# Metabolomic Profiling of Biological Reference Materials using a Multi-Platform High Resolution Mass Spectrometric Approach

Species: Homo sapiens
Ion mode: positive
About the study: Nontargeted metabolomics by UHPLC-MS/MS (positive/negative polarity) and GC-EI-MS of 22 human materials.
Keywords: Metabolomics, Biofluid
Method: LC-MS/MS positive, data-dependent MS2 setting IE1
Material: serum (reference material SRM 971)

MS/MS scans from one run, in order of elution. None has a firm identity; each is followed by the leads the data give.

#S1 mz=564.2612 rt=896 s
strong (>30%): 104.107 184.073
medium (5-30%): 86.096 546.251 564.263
By mass alone: 104.107 C5H14NO+, 86.096 C5H12N+. Possible markers: 104.107 (choline).

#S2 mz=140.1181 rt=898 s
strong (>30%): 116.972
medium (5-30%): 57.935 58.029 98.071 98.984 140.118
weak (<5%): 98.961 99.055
Ion formula probably C7H14N3+. Some main peaks are unassigned, so the spectrum may be mixed.

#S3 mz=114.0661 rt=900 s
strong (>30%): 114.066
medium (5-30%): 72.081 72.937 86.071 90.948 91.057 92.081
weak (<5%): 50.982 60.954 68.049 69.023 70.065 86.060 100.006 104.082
The ion is C4H8N3O+.

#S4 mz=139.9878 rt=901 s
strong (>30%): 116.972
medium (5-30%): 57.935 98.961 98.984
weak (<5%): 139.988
Likely inorganic or metal-containing ion. This scan alone may not settle the call.

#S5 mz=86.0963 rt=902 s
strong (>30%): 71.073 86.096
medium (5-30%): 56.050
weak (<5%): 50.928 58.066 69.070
The ion is C5H12N+. This scan alone may not settle the call.

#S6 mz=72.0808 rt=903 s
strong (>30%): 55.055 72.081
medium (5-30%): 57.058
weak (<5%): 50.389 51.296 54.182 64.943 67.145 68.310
Ion C4H10N+, likely [M+H]+ of C4H9N; structure open.
Ranked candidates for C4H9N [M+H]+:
  Pyrrolidine, C1CCNC1 (0.34)
  something else (0.66)

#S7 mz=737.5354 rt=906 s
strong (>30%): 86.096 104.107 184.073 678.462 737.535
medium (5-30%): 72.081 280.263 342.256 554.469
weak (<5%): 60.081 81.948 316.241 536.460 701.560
Neutral losses: C3H9N to 678.462. By mass alone: 104.107 C5H14NO+, 86.096 C5H12N+, 72.081 C4H10N+. Possible markers: 104.107 (choline).

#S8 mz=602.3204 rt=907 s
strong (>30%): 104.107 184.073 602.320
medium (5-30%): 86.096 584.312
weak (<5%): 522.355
Candidate ion formulas, none certain: C26H54NO10P2+ 0.61; C31H50NNaO7P+ 0.35. The first would be C26H53NO10P2 as [M+H]+. Under C26H54NO10P2+: fragment formulas: 184.073 C5H15NO4P+, 104.107 C5H14NO+, 86.096 C5H12N+.

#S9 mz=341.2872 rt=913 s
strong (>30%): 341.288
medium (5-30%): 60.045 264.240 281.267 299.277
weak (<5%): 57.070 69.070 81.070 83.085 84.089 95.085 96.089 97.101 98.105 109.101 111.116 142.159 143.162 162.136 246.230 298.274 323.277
Ion formula probably C20H38NO3+. What was isolated is the M+1 isotope of that ion.

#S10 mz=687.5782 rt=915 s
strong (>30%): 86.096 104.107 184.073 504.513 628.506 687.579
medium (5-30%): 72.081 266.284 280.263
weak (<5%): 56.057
Fragments: 628.506 C36H71NO5P+, 184.073 C5H15NO4P+. Probably SM 34:0;O2, C39H81N2O6P, as [M+H-H2O]+.

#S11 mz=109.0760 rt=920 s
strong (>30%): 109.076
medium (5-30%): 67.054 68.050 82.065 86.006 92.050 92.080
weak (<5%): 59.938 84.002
Fragments: 82.065 C5H8N+, 68.050 C4H6N+, 67.054 C5H7+. The ion is C6H9N2+. Class: Diazines.

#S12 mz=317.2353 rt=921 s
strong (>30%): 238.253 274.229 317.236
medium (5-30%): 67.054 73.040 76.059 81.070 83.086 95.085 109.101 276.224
Neutral losses: HNCO to 274.229. By mass alone: 109.101 C8H13+, 95.085 C7H11+, 83.086 C6H11+, 81.070 C6H9+, 73.040 C2H5N2O+, 67.054 C5H7+.

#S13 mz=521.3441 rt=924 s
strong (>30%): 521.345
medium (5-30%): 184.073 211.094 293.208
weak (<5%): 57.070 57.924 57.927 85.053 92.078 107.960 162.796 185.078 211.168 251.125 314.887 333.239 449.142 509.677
Candidate ion formulas, none certain: C28H50NaO7+ 0.12. By mass alone: 57.070 C4H9+.

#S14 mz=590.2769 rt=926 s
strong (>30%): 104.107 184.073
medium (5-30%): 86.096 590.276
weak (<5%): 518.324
Candidate ion formulas, none certain: C25H45NNaO13+ 0.11. By mass alone: 104.107 C5H14NO+, 86.096 C5H12N+. Possible markers: 104.107 (choline).

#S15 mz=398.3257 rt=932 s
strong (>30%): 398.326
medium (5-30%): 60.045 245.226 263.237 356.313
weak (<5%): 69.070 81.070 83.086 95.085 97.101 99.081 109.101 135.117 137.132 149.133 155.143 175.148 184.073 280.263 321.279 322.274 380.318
Fragments: 263.237 C18H31O+, 60.045 C2H6NO+. Ion formula probably C23H44NO4+.

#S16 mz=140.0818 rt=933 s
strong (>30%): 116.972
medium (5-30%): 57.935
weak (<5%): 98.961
The ion is C6H10N3O+. This scan alone may not settle the call. Some main peaks are unassigned, so the spectrum may be mixed.

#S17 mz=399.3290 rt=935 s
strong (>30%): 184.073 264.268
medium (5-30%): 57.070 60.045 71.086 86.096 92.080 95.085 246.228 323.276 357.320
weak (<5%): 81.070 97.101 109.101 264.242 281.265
By mass alone: 95.085 C7H11+, 86.096 C5H12N+, 71.086 C5H11+, 60.045 C2H6NO+, 57.070 C4H9+.

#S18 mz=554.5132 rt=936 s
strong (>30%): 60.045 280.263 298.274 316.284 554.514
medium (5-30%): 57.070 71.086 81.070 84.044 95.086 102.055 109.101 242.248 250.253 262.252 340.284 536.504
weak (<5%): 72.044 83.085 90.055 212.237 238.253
Main product ions: 298.274 C18H36NO2+, 280.263 C18H34NO+, 60.045 C2H6NO+. Probably Cer 34:1;O3, C34H67NO4, as [M+H]+.

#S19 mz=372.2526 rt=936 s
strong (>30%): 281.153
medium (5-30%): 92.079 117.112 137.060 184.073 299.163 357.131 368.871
Ion formula probably C23H34NO3+. Some main peaks are unassigned, so the spectrum may be mixed.

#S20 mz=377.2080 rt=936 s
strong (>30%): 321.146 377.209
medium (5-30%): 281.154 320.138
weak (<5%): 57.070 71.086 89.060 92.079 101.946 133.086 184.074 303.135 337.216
Candidate ion formulas, none certain: C23H30NaO3+ 0.23. Neutral losses: C4H8 to 321.146. By mass alone: 71.086 C5H11+.

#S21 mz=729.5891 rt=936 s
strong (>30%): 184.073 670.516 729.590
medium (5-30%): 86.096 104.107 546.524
Peaks explained: 670.516 C38H73NO6P+, 546.524 C36H68NO2+, 184.073 C5H15NO4P+, 104.107 C5H14NO+, 86.096 C5H12N+. Probably SM 36:2;O2, C41H81N2O6P, as [M+H]+.

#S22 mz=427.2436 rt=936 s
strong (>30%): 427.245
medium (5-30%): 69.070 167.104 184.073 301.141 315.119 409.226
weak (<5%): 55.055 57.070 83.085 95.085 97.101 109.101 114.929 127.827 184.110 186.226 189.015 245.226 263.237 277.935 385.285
By mass alone: 109.101 C8H13+, 97.101 C7H13+, 95.085 C7H11+, 83.085 C6H11+, 69.070 C5H9+, 57.070 C4H9+, 55.055 C4H7+.
